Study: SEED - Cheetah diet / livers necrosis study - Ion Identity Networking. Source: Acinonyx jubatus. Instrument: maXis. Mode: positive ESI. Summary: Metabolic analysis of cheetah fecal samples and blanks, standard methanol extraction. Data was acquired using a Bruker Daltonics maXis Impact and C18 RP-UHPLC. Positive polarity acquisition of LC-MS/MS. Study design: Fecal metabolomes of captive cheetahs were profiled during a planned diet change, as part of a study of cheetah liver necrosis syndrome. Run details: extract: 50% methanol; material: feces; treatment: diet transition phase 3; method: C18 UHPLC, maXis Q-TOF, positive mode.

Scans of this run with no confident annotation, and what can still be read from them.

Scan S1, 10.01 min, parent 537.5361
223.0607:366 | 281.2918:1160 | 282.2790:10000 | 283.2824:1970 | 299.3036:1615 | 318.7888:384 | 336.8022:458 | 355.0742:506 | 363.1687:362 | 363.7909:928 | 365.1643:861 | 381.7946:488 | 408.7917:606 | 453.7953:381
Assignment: Ion C34H69N2O2+, likely [M+H]+ of C34H68N2O2; structure open. This scan alone may not settle the call. Confidence 0.86.
Assigned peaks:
299.3036 C18H39N2O+
282.2790 C18H36NO+
Possible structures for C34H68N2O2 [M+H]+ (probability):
24% N-[2-(hexadecanoylamino)ethyl]hexadecanamide, CCCCCCCCCCCCCCCC(=O)NCCNC(=O)CCCCCCCCCCCCCCC
4% 2-hexyl-N-[2-(2-hexyldecanoylamino)ethyl]decanamide, CCCCCCCCC(CCCCCC)C(=O)NCCNC(=O)C(CCCCCC)CCCCCCCC
72% not listed

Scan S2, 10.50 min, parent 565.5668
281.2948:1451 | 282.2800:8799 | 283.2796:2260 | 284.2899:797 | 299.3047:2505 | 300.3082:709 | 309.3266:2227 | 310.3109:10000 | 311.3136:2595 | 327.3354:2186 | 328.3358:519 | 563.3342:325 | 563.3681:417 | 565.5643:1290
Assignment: Likely N-[2-(hexadecanoylamino)ethyl]octadecanamide, CCCCCCCCCCCCCCCCCC(=O)NCCNC(=O)CCCCCCCCCCCCCCC or a close isomer (C36H72N2O2, [M+H]+). Likely class: Fatty Acyls. Confidence 0.73.
Assigned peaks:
565.5643 precursor
327.3354 C20H43N2O+
310.3109 C20H40NO+
309.3266 C20H41N2+
299.3047 C18H39N2O+
282.2800 C18H36NO+
281.2948 C18H37N2+
Possible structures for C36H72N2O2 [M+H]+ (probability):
73% N-[2-(hexadecanoylamino)ethyl]octadecanamide, CCCCCCCCCCCCCCCCCC(=O)NCCNC(=O)CCCCCCCCCCCCCCC
27% not listed

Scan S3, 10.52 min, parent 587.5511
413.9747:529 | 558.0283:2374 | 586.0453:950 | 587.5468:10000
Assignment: Ion formula C36H72N2NaO2+; adduct and structure open. Another ion of the same compound would help confirm this.

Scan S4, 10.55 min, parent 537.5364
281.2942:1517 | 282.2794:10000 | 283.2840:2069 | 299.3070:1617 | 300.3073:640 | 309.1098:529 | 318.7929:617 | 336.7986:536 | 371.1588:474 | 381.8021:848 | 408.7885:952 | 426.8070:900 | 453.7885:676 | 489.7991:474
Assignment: [M+H]+ of C34H68N2O2; a weak lead is N-[2-(hexadecanoylamino)ethyl]hexadecanamide, CCCCCCCCCCCCCCCC(=O)NCCNC(=O)CCCCCCCCCCCCCCC or something close to it. This scan alone may not settle the call. Confidence 0.67.
Assigned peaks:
282.2794 C18H36NO+
281.2942 C18H37N2+
Possible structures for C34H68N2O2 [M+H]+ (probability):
67% N-[2-(hexadecanoylamino)ethyl]hexadecanamide, CCCCCCCCCCCCCCCC(=O)NCCNC(=O)CCCCCCCCCCCCCCC
33% not listed

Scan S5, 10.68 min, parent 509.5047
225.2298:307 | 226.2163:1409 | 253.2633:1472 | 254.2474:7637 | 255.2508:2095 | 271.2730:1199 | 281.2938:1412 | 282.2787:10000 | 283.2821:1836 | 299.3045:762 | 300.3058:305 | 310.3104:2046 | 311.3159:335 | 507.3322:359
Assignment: [M+H]+ of C32H64N2O2; a weak lead is N-[2-(tetradecanoylamino)ethyl]hexadecanamide, CCCCCCCCCCCCCCCC(=O)NCCNC(=O)CCCCCCCCCCCCC or something close to it. Likely class: Fatty Acyls. Confidence 0.50.
Assigned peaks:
310.3104 C20H40NO+
299.3045 C18H39N2O+
282.2787 C18H36NO+
281.2938 C18H37N2+
271.2730 C16H35N2O+
254.2474 C16H32NO+
253.2633 C16H33N2+
226.2163 C14H28NO+
Possible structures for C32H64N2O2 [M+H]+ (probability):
50% N-[2-(tetradecanoylamino)ethyl]hexadecanamide, CCCCCCCCCCCCCCCC(=O)NCCNC(=O)CCCCCCCCCCCCC
50% not listed

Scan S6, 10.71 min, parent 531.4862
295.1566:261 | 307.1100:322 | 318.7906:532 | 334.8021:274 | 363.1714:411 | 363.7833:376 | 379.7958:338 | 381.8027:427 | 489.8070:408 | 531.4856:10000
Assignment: Ion formula C32H64N2NaO2+; adduct and structure open. Another ion of the same compound would help confirm this.

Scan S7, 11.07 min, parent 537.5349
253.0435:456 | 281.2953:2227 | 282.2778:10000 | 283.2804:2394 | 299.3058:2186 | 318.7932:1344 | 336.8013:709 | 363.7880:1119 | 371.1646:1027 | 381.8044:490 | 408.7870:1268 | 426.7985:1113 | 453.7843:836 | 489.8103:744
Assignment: [M+H]+ of C34H68N2O2; a weak lead is N-[2-(hexadecanoylamino)ethyl]hexadecanamide, CCCCCCCCCCCCCCCC(=O)NCCNC(=O)CCCCCCCCCCCCCCC or something close to it. Likely class: Fatty Acyls. Confidence 0.69.
Assigned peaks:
299.3058 C18H39N2O+
282.2778 C18H36NO+
281.2953 C18H37N2+
Possible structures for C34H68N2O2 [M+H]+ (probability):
69% N-[2-(hexadecanoylamino)ethyl]hexadecanamide, CCCCCCCCCCCCCCCC(=O)NCCNC(=O)CCCCCCCCCCCCCCC
31% not listed

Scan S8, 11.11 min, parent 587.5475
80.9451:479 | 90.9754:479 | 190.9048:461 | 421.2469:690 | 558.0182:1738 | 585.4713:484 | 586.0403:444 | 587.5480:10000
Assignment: Likely inorganic or metal-containing ion. This scan alone may not settle the call. Confidence 0.78.

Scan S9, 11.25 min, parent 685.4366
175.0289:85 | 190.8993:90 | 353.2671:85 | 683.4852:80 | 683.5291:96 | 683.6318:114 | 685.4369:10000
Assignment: Ion formula C42H63NaO4P+; adduct and structure open. Another ion of the same compound would help confirm this.

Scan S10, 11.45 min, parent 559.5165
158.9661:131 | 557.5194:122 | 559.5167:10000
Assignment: Ion formula C34H68N2NaO2+; adduct and structure open. Another ion of the same compound would help confirm this.

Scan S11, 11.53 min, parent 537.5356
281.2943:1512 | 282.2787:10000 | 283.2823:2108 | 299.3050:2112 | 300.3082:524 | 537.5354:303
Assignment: [M+H]+ of C34H68N2O2; a weak lead is N-[2-(hexadecanoylamino)ethyl]hexadecanamide, CCCCCCCCCCCCCCCC(=O)NCCNC(=O)CCCCCCCCCCCCCCC or something close to it. Confidence 0.68.
Assigned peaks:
537.5354 precursor
299.3050 C18H39N2O+
282.2787 C18H36NO+
281.2943 C18H37N2+
Possible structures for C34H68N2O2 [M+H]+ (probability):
68% N-[2-(hexadecanoylamino)ethyl]hexadecanamide, CCCCCCCCCCCCCCCC(=O)NCCNC(=O)CCCCCCCCCCCCCCC
32% not listed

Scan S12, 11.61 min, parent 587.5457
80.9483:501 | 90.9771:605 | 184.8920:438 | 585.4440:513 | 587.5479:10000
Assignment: Likely inorganic or metal-containing ion. This scan alone may not settle the call. Confidence 0.78.

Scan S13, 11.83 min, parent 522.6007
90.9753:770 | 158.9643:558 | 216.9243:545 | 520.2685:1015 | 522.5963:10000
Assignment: Best ion formula, uncertain: C36H76N+. This scan alone may not settle the call.

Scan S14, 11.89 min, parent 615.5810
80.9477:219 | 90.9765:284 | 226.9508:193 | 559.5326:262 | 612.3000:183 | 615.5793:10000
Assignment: Ion formula C38H76N2NaO2+; adduct and structure open. Another ion of the same compound would help confirm this.

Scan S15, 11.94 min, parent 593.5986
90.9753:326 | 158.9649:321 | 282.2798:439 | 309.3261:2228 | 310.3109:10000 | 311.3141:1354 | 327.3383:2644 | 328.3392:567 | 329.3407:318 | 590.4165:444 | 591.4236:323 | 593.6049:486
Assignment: Likely CCCCCCCCCCCCCCCCCC(=O)NCCNC(=O)CCCCCCCCCCCCCCCCC or a close isomer (C38H76N2O2, [M+H]+). Likely class: Fatty Acyls. Confidence 0.75.
Assigned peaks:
327.3383 C20H43N2O+
310.3109 C20H40NO+
309.3261 C20H41N2+
282.2798 C18H36NO+
Possible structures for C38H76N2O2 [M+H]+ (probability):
75% CCCCCCCCCCCCCCCCCC(=O)NCCNC(=O)CCCCCCCCCCCCCCCCC
25% not listed
